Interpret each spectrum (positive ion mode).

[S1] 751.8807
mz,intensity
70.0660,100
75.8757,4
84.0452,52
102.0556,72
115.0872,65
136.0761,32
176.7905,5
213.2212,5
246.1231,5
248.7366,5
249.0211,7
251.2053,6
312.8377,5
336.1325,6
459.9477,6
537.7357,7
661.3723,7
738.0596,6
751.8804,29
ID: By mass alone: 136.0761 C8H10NO+, 115.0872 C5H11N2O+, 102.0556 C4H8NO2+, 84.0452 C4H6NO+. Often a marker: 136.0761 (tyrosine immonium), 84.0452 (glutamate or glutamine fragment); isomers are possible. RT = 15.9 min

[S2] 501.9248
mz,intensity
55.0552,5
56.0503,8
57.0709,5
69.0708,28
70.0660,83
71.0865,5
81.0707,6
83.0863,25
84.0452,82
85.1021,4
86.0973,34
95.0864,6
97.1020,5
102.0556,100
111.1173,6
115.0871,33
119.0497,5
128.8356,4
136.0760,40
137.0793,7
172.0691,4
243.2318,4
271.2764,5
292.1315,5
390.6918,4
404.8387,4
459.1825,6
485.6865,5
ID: By mass alone: 136.0760 C8H10NO+, 115.0871 C5H11N2O+, 111.1173 C8H15+, 102.0556 C4H8NO2+, 84.0452 C4H6NO+, 83.0863 C6H11+. Often a marker: 136.0760 (tyrosine immonium), 84.0452 (glutamate or glutamine fragment); isomers are possible. RT = 15.9 min

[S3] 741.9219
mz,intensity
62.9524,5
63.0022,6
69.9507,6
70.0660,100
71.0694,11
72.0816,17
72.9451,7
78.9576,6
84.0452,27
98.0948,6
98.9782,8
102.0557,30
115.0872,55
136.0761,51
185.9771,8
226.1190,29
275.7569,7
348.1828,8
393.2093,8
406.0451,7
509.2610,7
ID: By mass alone: 136.0761 C8H10NO+, 115.0872 C5H11N2O+, 102.0557 C4H8NO2+, 84.0452 C4H6NO+. Often a marker: 136.0761 (tyrosine immonium), 84.0452 (glutamate or glutamine fragment); isomers are possible. RT = 15.9 min

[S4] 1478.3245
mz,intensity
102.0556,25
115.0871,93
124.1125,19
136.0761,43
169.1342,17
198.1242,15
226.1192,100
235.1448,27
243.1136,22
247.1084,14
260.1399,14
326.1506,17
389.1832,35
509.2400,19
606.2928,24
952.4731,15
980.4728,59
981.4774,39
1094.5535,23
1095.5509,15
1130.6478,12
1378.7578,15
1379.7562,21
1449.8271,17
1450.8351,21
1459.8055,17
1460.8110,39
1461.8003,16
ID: By mass alone: 169.1342 C9H17N2O+, 136.0761 C8H10NO+, 124.1125 C8H14N+, 115.0871 C5H11N2O+, 102.0556 C4H8NO2+. Often a marker: 136.0761 (tyrosine immonium); isomers are possible. RT = 16.0 min

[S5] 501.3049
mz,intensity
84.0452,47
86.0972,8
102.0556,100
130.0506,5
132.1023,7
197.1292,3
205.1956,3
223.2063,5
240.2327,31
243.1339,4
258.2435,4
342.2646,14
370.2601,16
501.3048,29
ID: By mass alone: 132.1023 C6H14NO2+, 102.0556 C4H8NO2+, 86.0972 C5H12N+, 84.0452 C4H6NO+. Often a marker: 84.0452 (glutamate or glutamine fragment); isomers are possible. RT = 16.1 min

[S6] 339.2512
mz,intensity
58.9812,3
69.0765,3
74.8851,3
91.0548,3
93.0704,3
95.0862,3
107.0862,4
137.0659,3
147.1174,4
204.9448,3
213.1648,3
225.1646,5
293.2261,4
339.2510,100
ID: Ion formula C18H36NaO4+; adduct and structure open. Another ion of the same compound would help confirm this. RT = 16.3 min

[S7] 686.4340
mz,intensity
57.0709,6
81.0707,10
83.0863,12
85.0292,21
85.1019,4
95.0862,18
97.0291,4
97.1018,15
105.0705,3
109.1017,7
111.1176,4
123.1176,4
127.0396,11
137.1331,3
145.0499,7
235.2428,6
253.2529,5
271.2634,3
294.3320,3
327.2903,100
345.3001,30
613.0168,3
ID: Tentative composition C32H64NO14+. RT = 16.4 min.
Fragment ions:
327.2903: C20H39O3+
253.2529: C17H33O+
235.2428: C17H31+
145.0499: C6H9O4+
127.0396: C6H7O3+
123.1176: C9H15+
109.1017: C8H13+
97.1018: C7H13+
95.0862: C7H11+
85.1019: C6H13+
85.0292: C4H5O2+
83.0863: C6H11+
81.0707: C6H9+
57.0709: C4H9+

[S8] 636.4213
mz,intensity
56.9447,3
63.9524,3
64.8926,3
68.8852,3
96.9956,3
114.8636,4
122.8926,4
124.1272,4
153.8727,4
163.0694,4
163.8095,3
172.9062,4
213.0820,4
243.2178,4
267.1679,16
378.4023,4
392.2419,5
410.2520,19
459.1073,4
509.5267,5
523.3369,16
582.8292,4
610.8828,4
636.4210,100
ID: Tentative composition C32H59N3NaO8+. RT = 16.6 min

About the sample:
Organism: Bacillus amyloliquefaciens
Instrument: Q Exactive
Preparation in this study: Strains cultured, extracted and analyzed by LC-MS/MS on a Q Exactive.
Strain: GZYCT-4
Study: Tiny Earth JGI strains Batch 1
Tags: Tiny Earth, JGI, Antibiotic Discovery
